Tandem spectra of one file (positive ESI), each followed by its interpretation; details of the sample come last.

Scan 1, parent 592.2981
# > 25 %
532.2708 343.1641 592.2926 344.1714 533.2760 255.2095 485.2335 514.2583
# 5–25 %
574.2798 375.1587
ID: Precursor loses H2O to 574.2798. Retention 4.3 min.

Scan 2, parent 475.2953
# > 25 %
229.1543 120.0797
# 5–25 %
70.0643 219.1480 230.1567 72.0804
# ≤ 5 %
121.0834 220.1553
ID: The ion is C25H39N4O5+. Retention 3.7 min.

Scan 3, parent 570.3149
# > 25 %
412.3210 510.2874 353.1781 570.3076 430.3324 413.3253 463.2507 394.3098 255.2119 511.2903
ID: C29H48NO8S+; most likely C29H47NO8S as [M+H]+. No structure assigned. Retention 4.2 min.

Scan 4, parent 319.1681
# > 25 %
148.0739 [C9H10NO+] 166.0858 [C9H12NO2+] 134.0590 [C8H8NO+]
# 5–25 %
106.0643 [C7H8N+] 194.0797 [C10H12NO3+] 176.0688 [C10H10NO2+] 149.0810 135.0654 124.0750 [C7H10NO+] 120.0796 [C8H10N+]
ID: C17H23N2O4+; most likely C17H22N2O4 as [M+H]+. No structure assigned. Confidence 0.86. Retention 3.8 min.

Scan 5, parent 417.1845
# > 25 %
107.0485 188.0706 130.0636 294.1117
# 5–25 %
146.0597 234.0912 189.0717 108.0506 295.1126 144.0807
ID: Small ions: 130.0636 C9H8N+, 107.0485 C7H7O+. Retention 3.9 min.

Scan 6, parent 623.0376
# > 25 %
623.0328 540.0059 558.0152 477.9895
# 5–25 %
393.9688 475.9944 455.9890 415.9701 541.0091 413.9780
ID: Likely inorganic or metal-containing ion. A better scan would help confirm this. Confidence 0.78. Retention 0.6 min.

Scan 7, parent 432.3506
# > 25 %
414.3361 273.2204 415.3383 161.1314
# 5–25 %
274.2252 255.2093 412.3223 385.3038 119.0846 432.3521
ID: The ion is C27H46NO3+. A better scan would help confirm this. Retention 4.4 min.

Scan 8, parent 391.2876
# > 25 %
355.2641 107.0843 [C8H11+] 147.1165 [C11H15+] 145.1003 [C11H13+] 159.1143 337.2514 [C24H33O+ (3 H2O lost)] 119.0841 [C9H11+] 93.0688 [C7H9+] 161.1311 [C12H17+] 157.0995 [C12H13+]
ID: The ion is C24H39O4+. Likely class: Steroids and steroid derivatives. Confidence 1.00. Retention 4.3 min.

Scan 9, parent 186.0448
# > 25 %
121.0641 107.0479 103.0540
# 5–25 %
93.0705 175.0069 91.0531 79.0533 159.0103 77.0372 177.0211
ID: Small ions: 121.0641 C8H9O+. Retention 2.9 min.

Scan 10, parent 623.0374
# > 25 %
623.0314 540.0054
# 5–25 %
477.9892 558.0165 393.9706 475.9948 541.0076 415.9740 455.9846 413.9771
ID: Likely inorganic or metal-containing ion. A better scan would help confirm this. Confidence 0.78. Retention 1.1 min.

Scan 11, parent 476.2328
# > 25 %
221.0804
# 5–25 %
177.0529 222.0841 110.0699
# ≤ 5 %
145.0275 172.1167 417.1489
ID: Best ion formula, uncertain: C25H34NO8+. Retention 3.1 min.

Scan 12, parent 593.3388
# > 25 %
344.1720 [C22H22N3O+] 343.1651 [C22H21N3O+•] 593.3327 [C33H45N4O6+ precursor]
# 5–25 %
468.2487 [C31H34NO3+] 345.1754 469.2552 [C28H37O6+] 591.3181
# ≤ 5 %
470.2596 466.2339 [C31H32NO3+] 467.2408
ID: C33H45N4O6+; most likely C33H44N4O6 as [M+H]+. No structure assigned. Likely class: Tetrapyrroles and derivatives. Confidence 0.88. Retention 4.1 min.
Structure candidates for C33H44N4O6 [M+H]+, most likely first: CCC1=C(C)C(=O)NC1CC1=NC(=Cc2[nH]c(CC3NC(=O)C(CC)C3C)c(C)c2CCC(=O)O)C(CCC(=O)O)=C1C (in silico) 0.12; CCC=C(C)C(Cc1[nH]c(C=C2N=C(CC3NC(=O)C(C)=C3CC)C(C)=C2CCC(=O)O)c(CCC(=O)O)c1C)NC=O 0.04; not listed 0.84

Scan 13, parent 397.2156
# > 25 %
272.1270 [C16H18NO3+]
# 5–25 %
273.1277 83.0856 [C6H11+] 271.1195 [C16H17NO3+•] 212.1083 265.1362 110.0673 120.0801 [C8H10N+] 126.0895 181.1061
ID: Best ion formula, uncertain: C23H29N2O4+. Confidence 0.53. Retention 3.6 min.

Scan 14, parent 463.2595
# > 25 %
248.1276 72.0800 [C4H10N+] 202.1218 [C13H16NO+] 231.1008 [C14H15O3+] 420.2112 [C21H30N3O6+ (C2H5N lost)] 112.1115 [C7H14N+] 189.0907 [C12H13O2+]
# 5–25 %
446.2286 275.1380 [C15H19N2O3+] 293.1502
ID: C23H35N4O6+; most likely C23H34N4O6 as [M+H]+. No structure assigned. Confidence 0.81. Retention 3.2 min.

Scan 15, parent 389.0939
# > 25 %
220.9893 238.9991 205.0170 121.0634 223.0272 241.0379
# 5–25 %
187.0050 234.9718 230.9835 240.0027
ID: Candidate ion formulas, none certain: C17H17N4O5S+ (score 0.31, explains 81%). Retention 2.9 min.

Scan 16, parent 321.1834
# > 25 %
108.0804 [C7H10N+] 136.0750 [C8H10NO+] 150.0905 [C9H12NO+]
# 5–25 %
168.1015 [C9H14NO2+] 126.0896 [C7H12NO+] 178.0877 137.0782 148.0743 [C9H10NO+] 196.0971 83.0865
ID: C17H25N2O4+; most likely C17H24N2O4 as [M+H]+. No structure assigned. Confidence 0.87. Retention 4.0 min.

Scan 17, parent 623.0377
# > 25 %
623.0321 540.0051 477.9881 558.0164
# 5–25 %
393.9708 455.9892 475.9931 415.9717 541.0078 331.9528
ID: Likely inorganic or metal-containing ion. A better scan would help confirm this. Confidence 0.78. Retention 1.6 min.

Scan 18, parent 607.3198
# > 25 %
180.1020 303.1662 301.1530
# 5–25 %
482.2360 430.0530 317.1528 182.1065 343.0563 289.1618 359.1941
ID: C33H43N4O7+; most likely C33H42N4O7 as [M+H]+. No structure assigned. Retention 4.4 min.

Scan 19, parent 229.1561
# > 25 %
142.0854 [C7H12NO2+ (C4H9NO lost)] 70.0644 [C4H8N+] 229.1540 [C11H21N2O3+ precursor]
# 5–25 %
96.0801 [C6H10N+] 114.0543 [C5H8NO2+] 114.0910 [C6H12NO+] 143.0892
# ≤ 5 %
97.0866 124.0747 68.0489
ID: Tentatively Tmap, CC(C(=O)N1CCCC1C(=O)[O-])[N+](C)(C)C (C11H21N2O3, [M]+). Confidence 0.66. Retention 0.2 min.
Structure candidates, most likely first: Tmap, CC(C(=O)N1CCCC1C(=O)[O-])[N+](C)(C)C as [M]+ 0.66; C[N+](C)(C)CCC(=O)N1CCCC1C(=O)O as [M]+ (in silico) 0.03; not listed 0.31

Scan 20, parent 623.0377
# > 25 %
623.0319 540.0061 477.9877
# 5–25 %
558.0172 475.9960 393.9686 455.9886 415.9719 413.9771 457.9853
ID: Likely inorganic or metal-containing ion. A better scan would help confirm this. Confidence 0.78. Retention 0.6 min.

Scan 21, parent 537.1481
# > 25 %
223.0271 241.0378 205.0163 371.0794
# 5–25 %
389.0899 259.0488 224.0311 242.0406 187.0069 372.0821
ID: Candidate ion formulas, none certain: C26H25N4O7S+ (score 0.10, explains 100%). Retention 2.9 min.

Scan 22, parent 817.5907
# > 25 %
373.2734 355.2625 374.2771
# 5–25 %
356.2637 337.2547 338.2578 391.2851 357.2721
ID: The ion is C48H81O10+. Retention 4.3 min.

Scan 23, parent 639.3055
# > 25 %
345.1435 [C18H21N2O5+]
# 5–25 %
346.1471 470.2285 [C30H32NO4+] 602.0148 639.2994 [C33H43N4O9+ precursor] 471.2311 347.1472 514.2166 121.1018 132.9865 [C2HN2O5+]
ID: C33H43N4O9+; most likely C33H42N4O9 as [M+H]+. No structure assigned. Likely class: Tetrapyrroles and derivatives. Confidence 0.75. Retention 4.0 min.

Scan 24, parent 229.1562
# > 25 %
142.0849 [C7H12NO2+ (C4H9NO lost)] 70.0644 [C4H8N+] 229.1538 [C11H21N2O3+ precursor] 96.0796 [C6H10N+]
# 5–25 %
114.0547 [C5H8NO2+] 114.0904 [C6H12NO+] 143.0884 97.0872 116.0701 [C5H10NO2+]
# ≤ 5 %
98.0601 [C5H8NO+]
ID: Tentatively Tmap, CC(C(=O)N1CCCC1C(=O)[O-])[N+](C)(C)C (C11H21N2O3, [M]+). Likely class: Carboxylic acids and derivatives. Confidence 0.67. Retention 0.3 min.
Structure candidates for C11H20N2O3 [M]+, most likely first: Tmap, CC(C(=O)N1CCCC1C(=O)[O-])[N+](C)(C)C 0.67; not listed 0.33

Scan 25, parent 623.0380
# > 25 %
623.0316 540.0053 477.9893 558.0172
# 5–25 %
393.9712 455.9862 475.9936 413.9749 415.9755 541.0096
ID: Likely inorganic or metal-containing ion. A better scan would help confirm this. Confidence 0.78. Retention 0.0 min.

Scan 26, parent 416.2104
# > 25 %
165.0538 [C9H9O3+] 207.0643 [C11H11O4+] 107.0481 [C7H7O+] 251.0909 121.0276 [C7H5O2+]
# 5–25 %
357.1321 [C20H21O6+ (C3H9N lost)] 208.0682 211.0756 192.0408 239.0700
ID: Best ion formula, uncertain: C23H30NO6+. Confidence 0.55. Retention 3.6 min.

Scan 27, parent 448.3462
# > 25 %
430.3303 [C27H44NO3+ (H2O lost)] 431.3333
# 5–25 %
273.2221 255.2127 161.1318 [C12H17+] 428.3185 128.0688 [C6H10NO2+] 432.3385 274.2251 383.2939
ID: The ion is C27H46NO4+. Likely class: Steroids and steroid derivatives. A better scan would help confirm this. Confidence 0.98. Retention 4.1 min.

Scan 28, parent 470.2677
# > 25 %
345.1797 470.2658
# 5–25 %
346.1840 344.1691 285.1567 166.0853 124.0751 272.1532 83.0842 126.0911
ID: Small ions: 126.0911 C7H12NO+, 124.0751 C7H10NO+. Retention 3.9 min.

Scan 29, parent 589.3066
# > 25 %
343.1649 [C22H21N3O+•] 344.1712 [C19H24N2O4+•]
# 5–25 %
468.2484 466.2340 [C31H32NO3+] 469.2555 467.2406
# ≤ 5 %
345.1744
ID: Tentatively C=CC1=C(C)C(CC2=NC(=Cc3[nH]c(CC4NC(=O)C(C)=C4CC)c(C)c3CCC(=O)O)C(CCC(=O)O)=C2C)NC1=O (C33H40N4O6, [M+H]+). Likely class: Tetrapyrroles and derivatives. Confidence 0.55. Retention 4.1 min.
Structure candidates for C33H40N4O6 [M+H]+, most likely first: C=CC1=C(C)C(CC2=NC(=Cc3[nH]c(CC4NC(=O)C(C)=C4CC)c(C)c3CCC(=O)O)C(CCC(=O)O)=C2C)NC1=O 0.55; not listed 0.45

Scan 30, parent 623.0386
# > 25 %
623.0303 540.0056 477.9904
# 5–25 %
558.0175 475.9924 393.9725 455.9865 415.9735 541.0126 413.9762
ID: Likely inorganic or metal-containing ion. A better scan would help confirm this. Confidence 0.78. Retention 2.2 min.

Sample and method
Organism: Homo sapiens
Instrument: maXis
Preparation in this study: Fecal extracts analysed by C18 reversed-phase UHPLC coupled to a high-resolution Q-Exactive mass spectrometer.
Material: feces
Clinical group: Crohn's disease
Title: IBD Severity Part 2 Human Samples
Tags: Human, IBD, Fecal, Serum
